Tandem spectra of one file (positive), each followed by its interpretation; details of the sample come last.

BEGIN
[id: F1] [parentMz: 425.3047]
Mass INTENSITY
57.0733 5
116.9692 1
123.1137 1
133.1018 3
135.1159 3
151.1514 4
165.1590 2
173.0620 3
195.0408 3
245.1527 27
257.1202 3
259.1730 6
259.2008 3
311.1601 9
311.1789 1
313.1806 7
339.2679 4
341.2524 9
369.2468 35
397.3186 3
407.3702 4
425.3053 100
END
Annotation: Ion formula probably C28H41O3+. A better scan would help confirm this. RT 254 s.

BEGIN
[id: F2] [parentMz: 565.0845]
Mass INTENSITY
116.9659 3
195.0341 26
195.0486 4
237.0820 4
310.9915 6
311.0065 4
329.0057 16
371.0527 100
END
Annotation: Formula candidates: C19H28NaO14P2+ (score 0.15, explains 100%). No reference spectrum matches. RT 189 s.

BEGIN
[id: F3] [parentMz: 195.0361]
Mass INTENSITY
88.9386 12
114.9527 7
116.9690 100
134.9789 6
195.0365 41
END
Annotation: Reads as inorganic or metal-containing ion. (p = 0.80). RT 201 s.

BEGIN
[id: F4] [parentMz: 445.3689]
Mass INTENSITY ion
59.0668 5
123.0869 3
159.1122 5
163.1184 3
165.0908 23 C10H13O2+
175.0755 4 C11H11O2+
177.0893 9
179.1068 4 C11H15O2+
195.0376 3
205.1208 10
231.1362 16
301.2479 4
341.0191 6
427.0081 5
427.3562 70 C29H47O2+ (loss of H2O)
429.1007 10
445.3680 100 C29H49O3+ (precursor)
END
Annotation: Ion formula probably C29H49O3+. A better scan would help confirm this. (p = 0.83). RT 177 s.
Ranked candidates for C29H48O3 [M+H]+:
Cc1c(C)c2c(c(C)c1O)CC(=O)C(C)(CCCC(C)CCCC(C)CCCC(C)C)O2, p=0.11
CCC(=O)Oc1c(C)c(C)c2c(c1C)CCC(C)(CCC(C)(CC)CC(C)C(C)(C)C)O2, p=0.03
something else, p=0.86

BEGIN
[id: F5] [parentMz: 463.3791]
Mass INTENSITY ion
137.0588 3
165.0900 3
167.0707 8 C9H11O3+
177.0921 5 C11H13O2+
179.0703 9 C10H11O3+
195.0328 3
385.3478 4 C27H45O+ (loss of C2H6O3)
399.3692 4
403.3542 22
417.3736 3
427.0098 3
427.3553 11
445.3681 85 C29H49O3+ (loss of H2O)
463.3770 100 C29H51O4+ (precursor)
END
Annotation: Ion formula probably C29H51O4+. Another ion of the same compound would help confirm this. (p = 0.67). RT 194 s.

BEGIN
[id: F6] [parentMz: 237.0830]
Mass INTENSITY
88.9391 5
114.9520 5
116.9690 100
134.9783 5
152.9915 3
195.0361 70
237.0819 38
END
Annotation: Reads as calcium adduct ion (CaC8H21O3S+). (p = 0.93). RT 173 s.

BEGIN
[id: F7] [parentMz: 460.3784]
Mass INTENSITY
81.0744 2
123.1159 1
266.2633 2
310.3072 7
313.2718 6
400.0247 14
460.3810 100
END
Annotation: Ion formula probably C29H50NO3+. RT 177 s.

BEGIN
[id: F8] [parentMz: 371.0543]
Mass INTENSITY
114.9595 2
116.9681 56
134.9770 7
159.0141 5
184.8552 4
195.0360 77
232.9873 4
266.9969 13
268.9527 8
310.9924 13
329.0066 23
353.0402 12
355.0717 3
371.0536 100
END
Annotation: Reads as metal adduct ion. (p = 0.78). RT 181 s.

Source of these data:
Species named by the depositors: Homo sapiens/Rattus norvegicus
Run details: method: QTOF positive mode
Data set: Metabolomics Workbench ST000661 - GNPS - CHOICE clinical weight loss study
